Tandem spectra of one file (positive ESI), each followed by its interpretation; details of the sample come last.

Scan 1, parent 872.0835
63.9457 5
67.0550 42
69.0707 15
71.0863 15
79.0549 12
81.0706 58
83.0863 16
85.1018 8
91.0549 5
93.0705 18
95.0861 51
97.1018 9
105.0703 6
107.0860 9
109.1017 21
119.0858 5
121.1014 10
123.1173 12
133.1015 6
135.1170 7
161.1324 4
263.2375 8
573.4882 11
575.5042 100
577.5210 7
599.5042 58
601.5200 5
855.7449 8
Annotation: By mass alone: 133.1015 C10H13+, 123.1173 C9H15+, 121.1014 C9H13+, 119.0858 C9H11+, 109.1017 C8H13+, 107.0860 C8H11+, 105.0703 C8H9+, 97.1018 C7H13+, 95.0861 C7H11+, 93.0705 C7H9+, 91.0549 C7H7+, 85.1018 C6H13+, 83.0863 C6H11+, 81.0706 C6H9+, 79.0549 C6H7+, 71.0863 C5H11+, 69.0707 C5H9+, 67.0550 C5H7+. Eluted at 976 s.

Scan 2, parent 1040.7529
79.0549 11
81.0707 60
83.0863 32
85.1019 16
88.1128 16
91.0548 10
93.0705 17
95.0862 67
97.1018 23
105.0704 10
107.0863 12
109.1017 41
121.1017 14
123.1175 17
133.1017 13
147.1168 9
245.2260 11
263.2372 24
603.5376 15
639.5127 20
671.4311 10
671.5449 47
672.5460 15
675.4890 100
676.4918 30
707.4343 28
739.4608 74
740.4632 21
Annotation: By mass alone: 133.1017 C10H13+, 123.1175 C9H15+, 121.1017 C9H13+, 109.1017 C8H13+, 107.0863 C8H11+, 105.0704 C8H9+, 97.1018 C7H13+, 95.0862 C7H11+, 93.0705 C7H9+, 91.0548 C7H7+, 88.1128 C5H14N+, 85.1019 C6H13+, 83.0863 C6H11+, 81.0707 C6H9+, 79.0549 C6H7+. Eluted at 970 s.

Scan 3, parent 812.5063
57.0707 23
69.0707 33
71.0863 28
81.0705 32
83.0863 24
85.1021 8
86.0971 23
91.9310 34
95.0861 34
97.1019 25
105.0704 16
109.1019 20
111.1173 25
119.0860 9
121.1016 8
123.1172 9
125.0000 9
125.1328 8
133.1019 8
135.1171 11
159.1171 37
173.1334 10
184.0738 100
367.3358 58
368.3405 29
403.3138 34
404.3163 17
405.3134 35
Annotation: By mass alone: 173.1334 C13H17+, 135.1171 C10H15+, 133.1019 C10H13+, 125.1328 C9H17+, 123.1172 C9H15+, 121.1016 C9H13+, 119.0860 C9H11+, 111.1173 C8H15+, 109.1019 C8H13+, 105.0704 C8H9+, 97.1019 C7H13+, 95.0861 C7H11+, 86.0971 C5H12N+, 85.1021 C6H13+, 83.0863 C6H11+, 81.0705 C6H9+, 71.0863 C5H11+, 69.0707 C5H9+, 57.0707 C4H9+. Eluted at 1011 s.

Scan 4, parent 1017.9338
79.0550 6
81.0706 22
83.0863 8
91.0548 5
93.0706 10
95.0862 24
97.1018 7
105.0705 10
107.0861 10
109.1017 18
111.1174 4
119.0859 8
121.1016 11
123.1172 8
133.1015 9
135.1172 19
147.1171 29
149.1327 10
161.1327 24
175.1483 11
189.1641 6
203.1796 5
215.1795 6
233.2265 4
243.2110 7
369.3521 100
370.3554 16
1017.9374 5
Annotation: By mass alone: 135.1172 C10H15+, 133.1015 C10H13+, 123.1172 C9H15+, 121.1016 C9H13+, 119.0859 C9H11+, 109.1017 C8H13+, 107.0861 C8H11+, 105.0705 C8H9+, 97.1018 C7H13+, 95.0862 C7H11+, 93.0706 C7H9+, 91.0548 C7H7+, 83.0863 C6H11+, 81.0706 C6H9+, 79.0550 C6H7+. Eluted at 1018 s.

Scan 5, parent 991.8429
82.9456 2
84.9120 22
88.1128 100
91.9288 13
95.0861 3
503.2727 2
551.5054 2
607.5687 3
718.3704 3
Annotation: Best ion formula, uncertain: C63H111N2O6+. Another ion of the same compound would help confirm this. (p = 0.90). Eluted at 983 s.
Assigned peaks: 88.1128 C5H14N+

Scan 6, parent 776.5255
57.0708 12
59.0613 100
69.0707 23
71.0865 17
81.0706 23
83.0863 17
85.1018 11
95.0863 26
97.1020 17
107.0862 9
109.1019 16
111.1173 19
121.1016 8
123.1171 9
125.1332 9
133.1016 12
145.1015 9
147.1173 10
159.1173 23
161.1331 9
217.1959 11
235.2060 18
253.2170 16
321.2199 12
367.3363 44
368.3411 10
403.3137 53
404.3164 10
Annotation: By mass alone: 161.1331 C12H17+, 159.1173 C12H15+, 147.1173 C11H15+, 145.1015 C11H13+, 133.1016 C10H13+, 125.1332 C9H17+, 123.1171 C9H15+, 121.1016 C9H13+, 111.1173 C8H15+, 109.1019 C8H13+, 107.0862 C8H11+, 97.1020 C7H13+, 95.0863 C7H11+, 85.1018 C6H13+, 83.0863 C6H11+, 81.0706 C6H9+, 71.0865 C5H11+, 69.0707 C5H9+, 59.0613 C2H7N2+, 57.0708 C4H9+. Eluted at 969 s.

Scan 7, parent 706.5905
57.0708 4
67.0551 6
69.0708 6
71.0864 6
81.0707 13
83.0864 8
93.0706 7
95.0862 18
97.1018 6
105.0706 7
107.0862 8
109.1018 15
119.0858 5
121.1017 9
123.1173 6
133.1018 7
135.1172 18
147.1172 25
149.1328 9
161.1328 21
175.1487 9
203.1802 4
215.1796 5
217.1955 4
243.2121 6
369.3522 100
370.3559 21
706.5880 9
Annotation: By mass alone: 147.1172 C11H15+, 135.1172 C10H15+, 133.1018 C10H13+, 123.1173 C9H15+, 121.1017 C9H13+, 119.0858 C9H11+, 109.1018 C8H13+, 107.0862 C8H11+, 105.0706 C8H9+, 97.1018 C7H13+, 95.0862 C7H11+, 93.0706 C7H9+, 83.0864 C6H11+, 81.0707 C6H9+, 71.0864 C5H11+, 69.0708 C5H9+, 67.0551 C5H7+. Candidate ion formulas, none certain: C50H76NO+ (score 0.12, explains 94%). Eluted at 968 s.

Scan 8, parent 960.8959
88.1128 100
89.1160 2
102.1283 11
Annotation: Best ion formula, uncertain: C61H118NO6+. The call may need more than this one scan. (p = 0.68). Eluted at 1020 s.

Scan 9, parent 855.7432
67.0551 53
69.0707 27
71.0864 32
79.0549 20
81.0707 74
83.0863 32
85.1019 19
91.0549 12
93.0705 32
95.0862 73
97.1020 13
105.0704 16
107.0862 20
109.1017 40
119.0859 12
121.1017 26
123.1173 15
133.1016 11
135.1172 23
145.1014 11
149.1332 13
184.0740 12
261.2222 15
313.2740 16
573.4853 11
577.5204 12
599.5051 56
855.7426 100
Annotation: By mass alone: 149.1332 C11H17+, 145.1014 C11H13+, 135.1172 C10H15+, 133.1016 C10H13+, 123.1173 C9H15+, 121.1017 C9H13+, 119.0859 C9H11+, 109.1017 C8H13+, 107.0862 C8H11+, 105.0704 C8H9+, 97.1020 C7H13+, 95.0862 C7H11+, 93.0705 C7H9+, 91.0549 C7H7+, 85.1019 C6H13+, 83.0863 C6H11+, 81.0707 C6H9+, 79.0549 C6H7+, 71.0864 C5H11+, 69.0707 C5H9+, 67.0551 C5H7+. Commonly read as 91.0549 (benzyl or tropylium), though other structures fit. Eluted at 973 s.

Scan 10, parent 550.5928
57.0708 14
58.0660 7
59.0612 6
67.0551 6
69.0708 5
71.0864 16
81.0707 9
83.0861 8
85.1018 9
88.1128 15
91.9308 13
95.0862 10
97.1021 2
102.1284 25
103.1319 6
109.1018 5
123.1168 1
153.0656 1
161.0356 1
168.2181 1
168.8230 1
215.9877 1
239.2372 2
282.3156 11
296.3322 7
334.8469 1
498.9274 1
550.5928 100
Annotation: Best ion formula, uncertain: C37H76NO+. (p = 0.54). Eluted at 998 s.
Chance of each structure for C37H75NO [M+H]+: 15% heptatriacontanamide, CCCCCCCCCCCCCCCCCCCCCCCCCCCCCCCCCCCCC(N)=O | 85% other
Assigned peaks: 550.5928 precursor | 296.3322 C20H42N+ | 282.3156 C19H40N+ | 239.2372 C16H31O+ | 123.1168 C9H15+ | 109.1018 C8H13+ | 102.1284 C6H16N+ | 97.1021 C7H13+ | 95.0862 C7H11+ | 88.1128 C5H14N+ | 85.1018 C6H13+ | 83.0861 C6H11+ | 81.0707 C6H9+ | 71.0864 C5H11+ | 69.0708 C5H9+ | 67.0551 C5H7+ | 58.0660 C3H8N+ | 57.0708 C4H9+

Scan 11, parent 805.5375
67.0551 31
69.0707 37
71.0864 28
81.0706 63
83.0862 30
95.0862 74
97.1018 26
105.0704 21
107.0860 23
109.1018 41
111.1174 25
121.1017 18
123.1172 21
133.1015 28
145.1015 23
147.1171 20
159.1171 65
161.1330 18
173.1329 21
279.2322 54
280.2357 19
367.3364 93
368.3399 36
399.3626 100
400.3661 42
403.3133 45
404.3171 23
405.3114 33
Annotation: By mass alone: 161.1330 C12H17+, 145.1015 C11H13+, 133.1015 C10H13+, 123.1172 C9H15+, 121.1017 C9H13+, 111.1174 C8H15+, 109.1018 C8H13+, 107.0860 C8H11+, 105.0704 C8H9+, 97.1018 C7H13+, 95.0862 C7H11+, 83.0862 C6H11+, 81.0706 C6H9+, 71.0864 C5H11+, 69.0707 C5H9+, 67.0551 C5H7+. Eluted at 962 s.

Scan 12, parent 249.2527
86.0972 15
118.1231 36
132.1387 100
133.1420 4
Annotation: By mass alone: 132.1387 C7H18NO+, 118.1231 C6H16NO+. Eluted at 981 s.

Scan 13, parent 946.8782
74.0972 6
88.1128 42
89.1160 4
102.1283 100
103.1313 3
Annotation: Best ion formula, uncertain: C60H116NO6+. (p = 0.83). Eluted at 1004 s.

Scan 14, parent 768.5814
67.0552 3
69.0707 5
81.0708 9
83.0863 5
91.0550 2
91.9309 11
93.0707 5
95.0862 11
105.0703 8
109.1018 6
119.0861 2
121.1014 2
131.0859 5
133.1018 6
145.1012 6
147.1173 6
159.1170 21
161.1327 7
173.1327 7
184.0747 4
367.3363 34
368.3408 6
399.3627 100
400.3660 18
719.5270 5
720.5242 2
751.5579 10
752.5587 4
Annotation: By mass alone: 147.1173 C11H15+, 133.1018 C10H13+, 131.0859 C10H11+, 109.1018 C8H13+, 105.0703 C8H9+, 95.0862 C7H11+, 81.0708 C6H9+. Eluted at 997 s.

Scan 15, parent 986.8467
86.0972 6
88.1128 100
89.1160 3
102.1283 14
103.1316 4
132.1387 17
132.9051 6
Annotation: By mass alone: 132.1387 C7H18NO+, 102.1283 C6H16N+, 88.1128 C5H14N+, 86.0972 C5H12N+. Eluted at 973 s.

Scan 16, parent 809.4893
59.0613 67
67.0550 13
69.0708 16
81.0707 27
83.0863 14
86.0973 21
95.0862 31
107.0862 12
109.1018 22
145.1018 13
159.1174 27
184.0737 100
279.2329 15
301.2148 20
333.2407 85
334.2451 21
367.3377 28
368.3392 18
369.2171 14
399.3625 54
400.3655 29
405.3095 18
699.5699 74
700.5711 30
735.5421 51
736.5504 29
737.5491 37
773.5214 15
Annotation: By mass alone: 159.1174 C12H15+, 145.1018 C11H13+, 109.1018 C8H13+, 107.0862 C8H11+, 95.0862 C7H11+, 86.0973 C5H12N+, 83.0863 C6H11+, 81.0707 C6H9+, 69.0708 C5H9+, 67.0550 C5H7+, 59.0613 C2H7N2+. Eluted at 963 s.

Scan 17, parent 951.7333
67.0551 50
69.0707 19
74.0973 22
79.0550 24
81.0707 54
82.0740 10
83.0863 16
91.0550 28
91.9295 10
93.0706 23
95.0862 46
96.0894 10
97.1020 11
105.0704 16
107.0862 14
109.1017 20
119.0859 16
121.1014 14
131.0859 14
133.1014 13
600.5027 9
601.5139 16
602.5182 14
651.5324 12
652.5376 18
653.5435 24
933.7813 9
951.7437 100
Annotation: Best ion formula, uncertain: C61H100NaO6+. Eluted at 965 s.
Assigned peaks: 951.7437 precursor | 651.5324 C41H72NaO4+ | 133.1014 C10H13+ | 131.0859 C10H11+ | 121.1014 C9H13+ | 119.0859 C9H11+ | 109.1017 C8H13+ | 107.0862 C8H11+ | 105.0704 C8H9+ | 97.1020 C7H13+ | 95.0862 C7H11+ | 93.0706 C7H9+ | 91.0550 C7H7+ | 83.0863 C6H11+ | 81.0707 C6H9+ | 79.0550 C6H7+ | 69.0707 C5H9+ | 67.0551 C5H7+

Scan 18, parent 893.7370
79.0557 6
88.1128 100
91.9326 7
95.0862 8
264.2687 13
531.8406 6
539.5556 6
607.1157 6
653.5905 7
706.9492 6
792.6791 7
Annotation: By mass alone: 95.0862 C7H11+, 88.1128 C5H14N+, 79.0557 C6H7+. Eluted at 1008 s.

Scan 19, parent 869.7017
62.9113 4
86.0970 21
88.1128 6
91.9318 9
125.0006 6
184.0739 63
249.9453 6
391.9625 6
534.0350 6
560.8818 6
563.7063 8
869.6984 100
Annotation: By mass alone: 88.1128 C5H14N+, 86.0970 C5H12N+. Eluted at 991 s.

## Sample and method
Source: Homo sapiens
MS platform: Q-Exactive
Preparation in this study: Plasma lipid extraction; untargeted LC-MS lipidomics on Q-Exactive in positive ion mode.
Clinical group: early-stage lung cancer
Method: positive mode LC-MS, Q-Exactive
Material: plasma
Study: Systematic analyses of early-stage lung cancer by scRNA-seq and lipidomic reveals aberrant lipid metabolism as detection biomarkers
